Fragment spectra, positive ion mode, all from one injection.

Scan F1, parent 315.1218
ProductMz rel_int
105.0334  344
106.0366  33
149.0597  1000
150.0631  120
Likely Diethylene glycol dibenzoate, O=C(OCCOCCOC(=O)c1ccccc1)c1ccccc1 or a close isomer (C18H18O5, [M+H]+). Confidence 0.89. Eluted at 0.1 min.
Annotated peaks: 149.0597 = C9H9O2+ | 105.0334 = C7H5O+
Chance of each structure for C18H18O5 [M+H]+: 0.42 Diethylene glycol dibenzoate, O=C(OCCOCCOC(=O)c1ccccc1)c1ccccc1 | 0.58 something else

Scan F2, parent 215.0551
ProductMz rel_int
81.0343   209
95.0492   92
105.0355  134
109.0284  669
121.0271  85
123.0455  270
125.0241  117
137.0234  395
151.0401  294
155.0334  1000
Likely formula C9H10O6 ([M+H]+, ion C9H11O6+). Confidence 0.76. Eluted at 0.3 min.
Annotated peaks: 155.0334 = C7H7O4+ loss of C2H4O2 | 151.0401 = C8H7O3+ loss of CH2O2 + H2O | 137.0234 = C7H5O3+ loss of C2H6O3 | 125.0241 = C6H5O3+ loss of C3H6O3 | 109.0284 = C6H5O2+ | 95.0492 = C6H7O+ | 81.0343 = C5H5O+

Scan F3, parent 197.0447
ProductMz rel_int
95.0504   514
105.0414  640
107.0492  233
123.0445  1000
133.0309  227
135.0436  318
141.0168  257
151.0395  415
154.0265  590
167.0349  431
Likely formula C9H8O5 ([M+H]+, ion C9H9O5+). Confidence 0.76. Eluted at 0.5 min.
Annotated peaks: 167.0349 = C8H7O4+ loss of CH2O | 154.0265 = C7H6O4+• | 151.0395 = C8H7O3+ loss of CH2O2 | 135.0436 = C8H7O2+ loss of CH2O3 | 123.0445 = C7H7O2+ loss of C2H2O3 | 107.0492 = C7H7O+ loss of C2H2O4

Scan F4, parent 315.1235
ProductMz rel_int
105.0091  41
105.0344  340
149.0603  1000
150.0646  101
Likely Diethylene glycol dibenzoate, O=C(OCCOCCOC(=O)c1ccccc1)c1ccccc1 or a close isomer (C18H18O5, [M+H]+). Confidence 0.89. Eluted at 1.7 min.
Annotated peaks: 149.0603 = C9H9O2+ | 105.0344 = C7H5O+
Chance of each structure for C18H18O5 [M+H]+: 0.42 Diethylene glycol dibenzoate, O=C(OCCOCCOC(=O)c1ccccc1)c1ccccc1 | 0.58 something else

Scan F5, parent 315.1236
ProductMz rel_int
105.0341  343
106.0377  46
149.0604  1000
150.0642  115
Likely Diethylene glycol dibenzoate, O=C(OCCOCCOC(=O)c1ccccc1)c1ccccc1 or a close isomer (C18H18O5, [M+H]+). Confidence 0.89. Eluted at 2.3 min.
Annotated peaks: 149.0604 = C9H9O2+ | 105.0341 = C7H5O+
Chance of each structure for C18H18O5 [M+H]+: 0.42 Diethylene glycol dibenzoate, O=C(OCCOCCOC(=O)c1ccccc1)c1ccccc1 | 0.58 something else

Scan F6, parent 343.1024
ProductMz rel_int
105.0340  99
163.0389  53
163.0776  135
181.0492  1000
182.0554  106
Likely formula C15H18O9 ([M+H]+, ion C15H19O9+). Confidence 0.76. Eluted at 2.8 min.
Annotated peaks: 181.0492 = C9H9O4+ | 163.0389 = C9H7O3+ | 105.0340 = C7H5O+

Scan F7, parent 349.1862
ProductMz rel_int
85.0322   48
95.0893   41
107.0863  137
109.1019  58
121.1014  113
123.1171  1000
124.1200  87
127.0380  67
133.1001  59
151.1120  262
Best ion formula, uncertain: C16H29O8+. Confidence 0.86. Eluted at 2.8 min.
Annotated peaks: 151.1120 = C10H15O+ | 123.1171 = C9H15+ | 121.1014 = C9H13+ | 109.1019 = C8H13+ | 107.0863 = C8H11+
Chance of each structure for C16H28O8 [M+H]+: 0.09 2,5,7-Fenchanetriol 2-O-b-glucoside, CC1(C)C2C(O)CC(C)(C2O)C1OC1OC(CO)C(O)C(O)C1O | 0.05 CC(=CCC(O)C=CC(C)OC1OC(CO)C(O)C(O)C1O)CO | 0.05 CC(=CCCC(C)CCO)C(=O)OC1OC(CO)C(O)C(O)C1O | 0.04 Nepetariaside, CC(COC1OC(CO)C(O)C(O)C1O)C1CCC(C)C1C(=O)O | 0.77 something else

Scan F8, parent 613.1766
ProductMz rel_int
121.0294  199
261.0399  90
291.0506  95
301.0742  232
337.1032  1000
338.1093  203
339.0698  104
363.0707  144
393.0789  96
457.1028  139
Ion formula C27H33O16+; adduct and structure open. This scan alone may not settle the call. Eluted at 3.0 min.

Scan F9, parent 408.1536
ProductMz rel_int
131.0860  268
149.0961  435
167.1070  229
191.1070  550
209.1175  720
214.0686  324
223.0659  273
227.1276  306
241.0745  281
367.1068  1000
Low-mass fragments fit 131.0860 C10H11+. Eluted at 3.2 min.

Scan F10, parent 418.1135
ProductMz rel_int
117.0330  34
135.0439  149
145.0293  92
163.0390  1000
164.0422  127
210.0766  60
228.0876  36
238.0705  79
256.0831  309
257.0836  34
Best ion formula, uncertain: C20H20NO9+. Confidence 0.86. Eluted at 3.2 min.
Annotated peaks: 256.0831 = C11H14NO6+ | 210.0766 = C10H12NO4+ | 163.0390 = C9H7O3+ | 145.0293 = C9H5O2+ | 135.0439 = C8H7O2+

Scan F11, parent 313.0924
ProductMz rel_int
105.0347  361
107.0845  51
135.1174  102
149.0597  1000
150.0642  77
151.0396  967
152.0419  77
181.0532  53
Likely formula C14H16O8 ([M+H]+, ion C14H17O8+). Confidence 0.70. Eluted at 3.7 min.
Annotated peaks: 151.0396 = C8H7O3+ | 149.0597 = C9H9O2+ | 135.1174 = C10H15+ | 105.0347 = C7H5O+

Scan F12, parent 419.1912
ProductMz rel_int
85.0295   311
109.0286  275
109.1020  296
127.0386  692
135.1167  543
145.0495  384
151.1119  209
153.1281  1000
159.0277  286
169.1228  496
Likely formula C19H30O10 ([M+H]+, ion C19H31O10+). Confidence 0.82. Eluted at 3.9 min.
Annotated peaks: 169.1228 = C10H17O2+ | 153.1281 = C10H17O+ | 151.1119 = C10H15O+ | 145.0495 = C6H9O4+ | 135.1167 = C10H15+ | 127.0386 = C6H7O3+ | 109.1020 = C8H13+ | 109.0286 = C6H5O2+ | 85.0295 = C4H5O2+
Chance of each structure for C19H30O10 [M+H]+: 0.27 CC(C)C1=CC(OC2OC(COC(=O)CC(=O)O)C(O)C(O)C2O)C(C)(O)CC1 | 0.05 CC(C)C1=C(OC2OC(COC(=O)CC(=O)O)C(O)C(O)C2O)CC(C)(O)CC1 | 0.68 something else

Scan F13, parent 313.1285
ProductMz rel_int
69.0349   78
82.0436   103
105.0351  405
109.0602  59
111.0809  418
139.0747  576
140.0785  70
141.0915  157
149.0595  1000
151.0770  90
Low-mass fragments fit 141.0915 C8H13O2+, 111.0809 C7H11O+. Eluted at 4.0 min.

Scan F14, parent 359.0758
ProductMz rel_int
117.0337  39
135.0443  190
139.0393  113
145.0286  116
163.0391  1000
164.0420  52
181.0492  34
Likely formula C18H14O8 ([M+H]+, ion C18H15O8+). Confidence 0.73. Eluted at 4.1 min.
Annotated peaks: 163.0391 = C9H7O3+ | 145.0286 = C9H5O2+ | 139.0393 = C7H7O3+ | 135.0443 = C8H7O2+

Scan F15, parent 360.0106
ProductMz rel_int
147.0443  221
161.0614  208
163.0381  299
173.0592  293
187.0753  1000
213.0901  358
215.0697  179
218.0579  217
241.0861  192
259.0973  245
Unknown. Eluted at 4.3 min.

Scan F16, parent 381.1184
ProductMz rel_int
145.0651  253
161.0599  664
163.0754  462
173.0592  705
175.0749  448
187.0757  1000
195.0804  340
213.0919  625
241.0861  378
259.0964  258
Likely formula C18H20O9 ([M+H]+, ion C18H21O9+). Confidence 0.77. Eluted at 4.3 min.
Annotated peaks: 259.0964 = C15H15O4+ | 241.0861 = C15H13O3+ | 213.0919 = C14H13O2+ | 195.0804 = C14H11O+ | 187.0757 = C12H11O2+ | 175.0749 = C11H11O2+ | 173.0592 = C11H9O2+ | 163.0754 = C10H11O2+ | 161.0599 = C10H9O2+ | 145.0651 = C10H9O+

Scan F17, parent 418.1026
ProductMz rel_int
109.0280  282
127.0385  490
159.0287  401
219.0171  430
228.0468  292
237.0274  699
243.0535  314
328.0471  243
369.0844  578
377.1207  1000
Unknown. Eluted at 4.3 min.

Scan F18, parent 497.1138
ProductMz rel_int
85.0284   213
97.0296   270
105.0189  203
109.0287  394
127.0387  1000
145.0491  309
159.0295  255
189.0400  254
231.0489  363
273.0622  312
Best ion formula, uncertain: C18H25O16+. Confidence 0.90. Eluted at 4.3 min.
Annotated peaks: 273.0622 = C11H13O8+ | 189.0400 = C7H9O6+ | 159.0295 = C6H7O5+ | 145.0491 = C6H9O4+ | 127.0387 = C6H7O3+ | 109.0287 = C6H5O2+ | 105.0189 = C3H5O4+ | 97.0296 = C5H5O2+ | 85.0284 = C4H5O2+

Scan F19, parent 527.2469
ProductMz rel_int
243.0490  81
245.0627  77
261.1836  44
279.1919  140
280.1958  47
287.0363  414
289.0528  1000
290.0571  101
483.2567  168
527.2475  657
Likely formula C24H40O11 ([M+Na]+, ion C24H40NaO11+). Confidence 0.86. Eluted at 4.4 min.
Annotated peaks: 527.2475 = C24H40NaO11+ (precursor) | 483.2567 = C23H40NaO9+ loss of CO2 | 289.0528 = C9H14NaO9+ | 261.1836 = C15H26NaO2+ | 243.0490 = C8H12NaO7+

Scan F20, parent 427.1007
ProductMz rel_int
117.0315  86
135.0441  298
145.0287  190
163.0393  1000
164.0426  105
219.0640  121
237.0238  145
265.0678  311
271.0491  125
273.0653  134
Best ion formula, uncertain: C20H20NaO9+. Confidence 0.82. Eluted at 4.5 min.
Annotated peaks: 265.0678 = C11H14NaO6+ | 237.0238 = C7H9O9+ | 219.0640 = C10H12NaO4+ | 163.0393 = C9H7O3+ | 145.0287 = C9H5O2+ | 135.0441 = C8H7O2+ | 117.0315 = C6H6NaO+

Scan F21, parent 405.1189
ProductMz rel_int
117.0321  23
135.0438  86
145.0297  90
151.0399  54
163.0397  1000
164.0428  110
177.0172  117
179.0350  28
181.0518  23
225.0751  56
Best ion formula, uncertain: C20H21O9+. Confidence 0.69. Eluted at 4.5 min.
Annotated peaks: 163.0397 = C9H7O3+ | 151.0399 = C8H7O3+ | 145.0297 = C9H5O2+ | 135.0438 = C8H7O2+

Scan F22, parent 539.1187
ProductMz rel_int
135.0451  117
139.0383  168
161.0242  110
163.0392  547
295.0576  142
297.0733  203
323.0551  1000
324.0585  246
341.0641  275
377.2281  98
Likely formula C27H22O12 ([M+H]+, ion C27H23O12+). Confidence 0.96. Eluted at 4.6 min.
Annotated peaks: 323.0551 = C18H11O6+ | 163.0392 = C9H7O3+ | 161.0242 = C9H5O3+ | 139.0383 = C7H7O3+ | 135.0451 = C8H7O2+
Chance of each structure for C27H22O12 [M+H]+: 0.26 Clinopodic acid C, O=C(C=Cc1ccc2c(c1)OC(C(=O)O)C(c1ccc(O)c(O)c1)O2)OC(Cc1ccc(O)c(O)c1)C(=O)O | 0.05 O=C(C=Cc1ccc2c(c1)OC(c1ccc(O)c(O)c1)C(C(=O)O)O2)OC(Cc1ccc(O)c(O)c1)C(=O)O | 0.04 O=C(C=Cc1ccc(OC(=Cc2ccc(O)c(O)c2)C(=O)O)c(O)c1)OC(Cc1ccc(O)cc1O)C(=O)O | 0.04 O=C(O)C=Cc1ccc(O)c2c1C(C(=O)OC(Cc1ccc(O)c(O)c1)C(=O)O)C(c1ccc(O)c(O)c1)O2 | 0.61 something else

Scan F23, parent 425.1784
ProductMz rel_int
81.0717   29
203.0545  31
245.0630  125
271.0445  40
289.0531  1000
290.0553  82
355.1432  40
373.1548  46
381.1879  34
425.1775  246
Likely formula C19H30O9 ([M+Na]+, ion C19H30NaO9+). This scan alone may not settle the call. Confidence 0.75. Eluted at 4.8 min.
Annotated peaks: 425.1775 = C19H30NaO9+ (precursor) | 289.0531 = C9H14NaO9+ | 271.0445 = C11H11O8+ | 245.0630 = C8H14NaO7+
Chance of each structure for C19H30O9 [M+Na]+: 0.15 C=CC(C)(CCC=C(C)C)OC1OC(COC(=O)CC(=O)O)C(O)C(O)C1O | 0.15 CC(C)=CCCC(C)=CCOC1OC(COC(=O)CC(=O)O)C(O)C(O)C1O | 0.70 something else

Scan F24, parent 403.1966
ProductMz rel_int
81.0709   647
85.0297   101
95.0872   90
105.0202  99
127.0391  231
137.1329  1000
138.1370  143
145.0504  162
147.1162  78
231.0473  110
Likely formula C19H30O9 ([M+H]+, ion C19H31O9+). Another ion of the same compound would help confirm this. Confidence 0.85. Eluted at 4.8 min.
Annotated peaks: 145.0504 = C6H9O4+ | 137.1329 = C10H17+ | 127.0391 = C6H7O3+ | 81.0709 = C6H9+

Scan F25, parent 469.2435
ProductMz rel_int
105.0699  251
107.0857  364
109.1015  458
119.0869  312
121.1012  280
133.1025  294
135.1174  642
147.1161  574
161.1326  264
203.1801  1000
Ion formula C24H37O9+; adduct and structure open. This scan alone may not settle the call. Confidence 0.96. Eluted at 5.1 min.
Annotated peaks: 203.1801 = C15H23+ | 161.1326 = C12H17+ | 135.1174 = C10H15+ | 133.1025 = C10H13+ | 121.1012 = C9H13+ | 109.1015 = C8H13+ | 107.0857 = C8H11+ | 105.0699 = C8H9+

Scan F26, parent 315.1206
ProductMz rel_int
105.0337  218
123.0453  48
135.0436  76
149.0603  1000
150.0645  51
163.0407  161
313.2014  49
Best ion formula, uncertain: C16H20NaO5+. Another ion of the same compound would help confirm this. Confidence 0.71. Eluted at 5.2 min.
Annotated peaks: 149.0603 = C9H9O2+ | 135.0436 = C8H7O2+ | 123.0453 = C7H7O2+ | 105.0337 = C7H5O+

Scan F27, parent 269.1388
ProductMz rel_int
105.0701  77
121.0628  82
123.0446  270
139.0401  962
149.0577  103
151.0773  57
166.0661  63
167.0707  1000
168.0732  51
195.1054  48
Best ion formula, uncertain: C14H21O5+. Confidence 0.62. Eluted at 5.2 min.
Annotated peaks: 167.0707 = C9H11O3+ | 139.0401 = C7H7O3+ | 123.0446 = C7H7O2+ | 105.0701 = C8H9+

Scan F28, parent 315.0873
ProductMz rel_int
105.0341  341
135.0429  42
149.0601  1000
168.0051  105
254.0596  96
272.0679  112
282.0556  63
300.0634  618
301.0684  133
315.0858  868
[M+H]+ of C17H14O6; a weak lead is Pectolinarigenin, COc1ccc(-c2cc(=O)c3c(O)c(OC)c(O)cc3o2)cc1 or something close to it. Likely class: Flavonoids. Confidence 0.54. Eluted at 5.6 min.
Annotated peaks: 315.0858 = C17H15O6+ (precursor) | 300.0634 = C16H12O6+• | 272.0679 = C15H12O5+• | 168.0051 = C7H4O5+• | 149.0601 = C9H9O2+ | 105.0341 = C7H5O+

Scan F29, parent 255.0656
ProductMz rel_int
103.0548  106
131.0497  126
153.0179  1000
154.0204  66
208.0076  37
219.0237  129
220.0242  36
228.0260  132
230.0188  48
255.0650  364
Tentative formulas, best first: C15H11O4+, score 0.89. If right, neutral C15H10O4, [M+H]+. Under C15H11O4+: fragment formulas: 153.0179 C7H5O4+, 131.0497 C9H7O+, 103.0548 C8H7+. Eluted at 5.7 min.

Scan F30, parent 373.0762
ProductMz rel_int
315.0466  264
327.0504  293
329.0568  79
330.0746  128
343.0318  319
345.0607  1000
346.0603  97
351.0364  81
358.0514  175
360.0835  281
Tentative formulas, best first: C14H17F3KN2O4+, score 0.95. If right, neutral C14H17F3N2O4, [M+K]+. Eluted at 5.8 min.

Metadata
Source given for the study: food metagenome
MS platform: maXis
Preparation in this study: Global FoodOmics ethanol extraction; C18 reversed-phase UHPLC; Bruker maXis Impact QTOF, positive polarity data-dependent LC-MS/MS.
Extract: ethanol
Setting: food
Method: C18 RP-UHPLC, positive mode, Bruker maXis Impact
Material: african blue basil
Food type: Basil_raw
Project: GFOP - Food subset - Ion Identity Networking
